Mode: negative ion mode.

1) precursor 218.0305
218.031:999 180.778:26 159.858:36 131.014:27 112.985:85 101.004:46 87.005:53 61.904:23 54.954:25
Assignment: Reads as inorganic or metal-containing ion. Estimated probability 0.65. RT 19.9 min. Energy setting: 30.

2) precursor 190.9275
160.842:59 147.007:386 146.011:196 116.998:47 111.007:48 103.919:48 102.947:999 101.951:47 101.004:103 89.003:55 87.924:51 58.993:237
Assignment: Reads as inorganic or metal-containing ion. This scan alone may not settle the call. Estimated probability 0.78. RT 20.1 min. Energy setting: 30.

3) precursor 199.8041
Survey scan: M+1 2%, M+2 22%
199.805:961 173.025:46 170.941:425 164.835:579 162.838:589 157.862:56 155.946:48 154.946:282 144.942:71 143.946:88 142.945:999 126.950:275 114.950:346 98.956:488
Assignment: Reads as inorganic or metal-containing ion. Estimated probability 0.80. RT 20.1 min. Energy setting: 30.

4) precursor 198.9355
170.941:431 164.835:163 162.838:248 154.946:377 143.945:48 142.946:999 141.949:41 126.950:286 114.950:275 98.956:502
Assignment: Reads as inorganic or metal-containing ion. Estimated probability 0.80. RT 19.9 min. Energy setting: 30.

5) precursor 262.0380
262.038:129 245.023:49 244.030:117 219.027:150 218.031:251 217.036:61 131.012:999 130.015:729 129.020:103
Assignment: Reads as metal adduct ion. Estimated probability 0.60. RT 19.8 min. Energy setting: 30.

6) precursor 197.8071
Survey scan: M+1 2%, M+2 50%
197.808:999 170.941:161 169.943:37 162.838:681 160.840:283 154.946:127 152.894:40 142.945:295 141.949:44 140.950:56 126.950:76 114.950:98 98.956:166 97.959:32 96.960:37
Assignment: Reads as inorganic or metal-containing ion. Estimated probability 0.80. RT 20.2 min. Energy setting: 30.

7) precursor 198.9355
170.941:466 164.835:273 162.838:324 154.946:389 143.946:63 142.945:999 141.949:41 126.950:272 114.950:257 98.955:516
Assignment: Reads as inorganic or metal-containing ion. Estimated probability 0.80. RT 20.1 min. Energy setting: 30.

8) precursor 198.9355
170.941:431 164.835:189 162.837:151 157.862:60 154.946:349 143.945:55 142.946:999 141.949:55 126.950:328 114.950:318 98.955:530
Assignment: Reads as inorganic or metal-containing ion. Estimated probability 0.80. RT 19.7 min. Energy setting: 30.

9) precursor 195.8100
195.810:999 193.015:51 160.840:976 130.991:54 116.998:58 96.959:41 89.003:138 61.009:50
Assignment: Reads as inorganic or metal-containing ion. Estimated probability 0.80. The spectrum may be mixed. RT 20.3 min. Energy setting: 30.

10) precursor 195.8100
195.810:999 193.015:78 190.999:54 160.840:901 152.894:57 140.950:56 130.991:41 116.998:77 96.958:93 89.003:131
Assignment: Reads as inorganic or metal-containing ion. Estimated probability 0.80. The spectrum may be mixed. RT 20.1 min. Energy setting: 30.

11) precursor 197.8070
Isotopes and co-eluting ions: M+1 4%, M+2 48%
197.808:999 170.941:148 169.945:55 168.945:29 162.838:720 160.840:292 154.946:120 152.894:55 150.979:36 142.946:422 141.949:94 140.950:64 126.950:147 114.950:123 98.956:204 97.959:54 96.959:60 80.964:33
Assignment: Reads as inorganic or metal-containing ion. Estimated probability 0.80. RT 20.0 min. Energy setting: 30.

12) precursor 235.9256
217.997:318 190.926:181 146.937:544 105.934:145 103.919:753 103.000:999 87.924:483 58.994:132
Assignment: Reads as inorganic or metal-containing ion. Estimated probability 0.80. RT 20.0 min. Energy setting: 30.

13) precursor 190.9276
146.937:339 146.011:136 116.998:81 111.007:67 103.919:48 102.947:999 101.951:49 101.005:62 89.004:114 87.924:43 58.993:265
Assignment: Reads as inorganic or metal-containing ion. Estimated probability 0.80. RT 19.7 min. Energy setting: 30.

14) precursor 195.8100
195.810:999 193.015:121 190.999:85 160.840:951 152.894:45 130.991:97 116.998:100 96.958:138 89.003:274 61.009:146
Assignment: Reads as inorganic or metal-containing ion. Estimated probability 0.80. The spectrum may be mixed. RT 19.9 min. Energy setting: 30.

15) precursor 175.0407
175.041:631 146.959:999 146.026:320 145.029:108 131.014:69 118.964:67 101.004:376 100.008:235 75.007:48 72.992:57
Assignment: Neutral losses: CH2O to 145.029, C2H5NO2 to 100.008. RT 20.2 min. Energy setting: 30.

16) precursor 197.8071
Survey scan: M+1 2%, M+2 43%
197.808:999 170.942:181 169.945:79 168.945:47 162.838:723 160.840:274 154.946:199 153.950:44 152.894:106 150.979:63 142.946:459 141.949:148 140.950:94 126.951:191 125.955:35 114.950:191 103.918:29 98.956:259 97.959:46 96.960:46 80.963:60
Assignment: Reads as inorganic or metal-containing ion. Estimated probability 0.80. RT 19.8 min. Energy setting: 30.

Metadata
Source: Homo sapiens
MS platform: Agilent 6545 QTOF
Study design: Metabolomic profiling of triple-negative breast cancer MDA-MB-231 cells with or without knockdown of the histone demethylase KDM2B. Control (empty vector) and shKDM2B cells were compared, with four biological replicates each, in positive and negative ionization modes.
Sample metadata: strain: MDA-MB-231; material: breast cancer cells; extract: 80% methanol; genotype: control (empty vector); chromatography: Reversed phase; Agilent InfityLab Poroshell 120 SB-C18 (100 x 2.1mm, 2.7um)
Project: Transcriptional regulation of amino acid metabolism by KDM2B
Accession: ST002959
